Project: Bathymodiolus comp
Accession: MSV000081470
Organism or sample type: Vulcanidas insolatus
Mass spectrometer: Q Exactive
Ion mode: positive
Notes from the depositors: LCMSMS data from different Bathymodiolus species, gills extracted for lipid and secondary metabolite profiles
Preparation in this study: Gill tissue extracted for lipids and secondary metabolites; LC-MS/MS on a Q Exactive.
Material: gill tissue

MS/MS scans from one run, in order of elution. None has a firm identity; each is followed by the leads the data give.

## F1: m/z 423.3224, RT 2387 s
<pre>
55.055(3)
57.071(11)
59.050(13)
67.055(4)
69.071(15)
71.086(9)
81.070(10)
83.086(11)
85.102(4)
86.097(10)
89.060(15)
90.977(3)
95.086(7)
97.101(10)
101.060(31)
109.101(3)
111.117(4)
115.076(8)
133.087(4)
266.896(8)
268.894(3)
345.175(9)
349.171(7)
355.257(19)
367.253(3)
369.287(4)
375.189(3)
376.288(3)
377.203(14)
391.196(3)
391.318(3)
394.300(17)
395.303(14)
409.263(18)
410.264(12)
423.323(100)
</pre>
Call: By mass alone: 133.087 C6H13O3+, 115.076 C6H11O2+, 111.117 C8H15+, 109.101 C8H13+, 101.060 C5H9O2+, 97.101 C7H13+, 95.086 C7H11+, 89.060 C4H9O2+, 86.097 C5H12N+, 85.102 C6H13+, 83.086 C6H11+, 81.070 C6H9+, 71.086 C5H11+, 69.071 C5H9+, 67.055 C5H7+, 57.071 C4H9+, 55.055 C4H7+. Commonly read as 89.060 (polyethylene glycol unit), 86.097 (leucine or isoleucine immonium), though other structures fit. No confident formula. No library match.

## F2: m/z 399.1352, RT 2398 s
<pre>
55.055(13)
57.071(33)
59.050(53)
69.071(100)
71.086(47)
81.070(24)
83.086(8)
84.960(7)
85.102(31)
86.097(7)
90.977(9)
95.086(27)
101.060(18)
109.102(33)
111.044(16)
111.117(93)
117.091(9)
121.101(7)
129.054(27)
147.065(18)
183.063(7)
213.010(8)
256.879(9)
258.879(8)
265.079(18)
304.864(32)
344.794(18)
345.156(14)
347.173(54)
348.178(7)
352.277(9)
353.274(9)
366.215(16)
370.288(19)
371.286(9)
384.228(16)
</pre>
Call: By mass alone: 121.101 C9H13+, 117.091 C6H13O2+, 111.117 C8H15+, 109.102 C8H13+, 101.060 C5H9O2+, 95.086 C7H11+, 86.097 C5H12N+, 85.102 C6H13+, 83.086 C6H11+, 81.070 C6H9+, 71.086 C5H11+, 69.071 C5H9+, 57.071 C4H9+. No confident formula. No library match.

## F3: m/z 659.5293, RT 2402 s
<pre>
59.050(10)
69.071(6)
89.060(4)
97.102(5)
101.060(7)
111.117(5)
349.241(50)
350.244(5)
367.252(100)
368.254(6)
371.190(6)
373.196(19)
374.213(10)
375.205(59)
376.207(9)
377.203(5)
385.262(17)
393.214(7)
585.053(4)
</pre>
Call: By mass alone: 101.060 C5H9O2+, 97.102 C7H13+, 69.071 C5H9+. No confident formula. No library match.

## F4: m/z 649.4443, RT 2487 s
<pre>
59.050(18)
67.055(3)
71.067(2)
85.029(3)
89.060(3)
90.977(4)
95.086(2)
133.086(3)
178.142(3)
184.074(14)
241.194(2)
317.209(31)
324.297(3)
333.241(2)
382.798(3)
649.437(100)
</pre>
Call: By mass alone: 133.086 C6H13O3+, 95.086 C7H11+, 89.060 C4H9O2+, 85.029 C4H5O2+, 67.055 C5H7+, 59.050 C3H7O+. No confident formula. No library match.

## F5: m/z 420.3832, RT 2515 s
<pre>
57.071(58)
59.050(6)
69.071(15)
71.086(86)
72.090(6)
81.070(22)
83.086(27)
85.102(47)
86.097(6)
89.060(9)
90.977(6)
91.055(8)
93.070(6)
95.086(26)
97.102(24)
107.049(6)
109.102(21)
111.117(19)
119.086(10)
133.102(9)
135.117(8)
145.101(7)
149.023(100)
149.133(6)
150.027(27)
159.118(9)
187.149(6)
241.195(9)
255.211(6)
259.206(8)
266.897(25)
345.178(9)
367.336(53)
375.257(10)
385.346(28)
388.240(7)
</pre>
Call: Likely formula C27H46O2 ([M+NH4]+, ion C27H50NO2+). Estimated probability 0.76.
Ranked candidates for C27H46O2 [M+NH4]+: 21-phenyl heneicosanoic acid, O=C(O)CCCCCCCCCCCCCCCCCCCCc1ccccc1, p=0.09 | CC(C)CCCC(C)C1CCC2C3CC4OC45CC(O)CCC5(C)C3CCC12C, p=0.03 | not listed, p=0.88
Peaks: m/z 187.149 C14H19+ | m/z 159.118 C12H15+ | m/z 149.133 C11H17+ | m/z 145.101 C11H13+ | m/z 135.117 C10H15+ | m/z 133.102 C10H13+ | m/z 119.086 C9H11+ | m/z 111.117 C8H15+ | m/z 109.102 C8H13+ | m/z 107.049 C7H7O+ | m/z 97.102 C7H13+ | m/z 95.086 C7H11+ | m/z 93.070 C7H9+ | m/z 91.055 C7H7+ | m/z 85.102 C6H13+ | m/z 83.086 C6H11+ | m/z 81.070 C6H9+ | m/z 71.086 C5H11+ | m/z 69.071 C5H9+ | m/z 59.050 C3H7O+ | m/z 57.071 C4H9+

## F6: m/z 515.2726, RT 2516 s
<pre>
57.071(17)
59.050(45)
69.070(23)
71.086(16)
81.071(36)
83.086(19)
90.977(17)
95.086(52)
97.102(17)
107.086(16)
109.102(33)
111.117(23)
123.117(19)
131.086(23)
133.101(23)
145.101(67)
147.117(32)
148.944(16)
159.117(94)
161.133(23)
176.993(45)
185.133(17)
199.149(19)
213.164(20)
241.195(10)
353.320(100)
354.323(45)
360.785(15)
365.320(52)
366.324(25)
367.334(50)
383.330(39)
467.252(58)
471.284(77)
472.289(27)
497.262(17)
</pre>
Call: Losses from the precursor: CO2 to 471.284. By mass alone: 161.133 C12H17+, 147.117 C11H15+, 145.101 C11H13+, 133.101 C10H13+, 131.086 C10H11+, 123.117 C9H15+, 111.117 C8H15+, 109.102 C8H13+, 107.086 C8H11+, 97.102 C7H13+, 95.086 C7H11+, 83.086 C6H11+, 81.071 C6H9+, 71.086 C5H11+, 69.070 C5H9+, 59.050 C3H7O+, 57.071 C4H9+. No confident formula. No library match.

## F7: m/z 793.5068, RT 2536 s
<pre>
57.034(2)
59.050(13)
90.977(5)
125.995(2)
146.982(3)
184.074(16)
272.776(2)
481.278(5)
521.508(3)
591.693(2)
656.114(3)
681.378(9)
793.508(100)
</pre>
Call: By mass alone: 59.050 C3H7O+, 57.034 C3H5O+. No confident formula. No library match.

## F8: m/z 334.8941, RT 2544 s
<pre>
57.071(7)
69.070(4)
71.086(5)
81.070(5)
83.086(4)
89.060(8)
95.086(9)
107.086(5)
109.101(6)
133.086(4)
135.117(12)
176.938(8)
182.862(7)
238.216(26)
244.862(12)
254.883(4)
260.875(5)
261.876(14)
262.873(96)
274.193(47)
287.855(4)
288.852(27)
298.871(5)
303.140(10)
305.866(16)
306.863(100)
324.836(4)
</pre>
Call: Losses from the precursor: C2H4 to 306.863, C2H6O to 288.852. By mass alone: 109.101 C8H13+, 95.086 C7H11+, 89.060 C4H9O2+, 71.086 C5H11+. No confident formula. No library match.
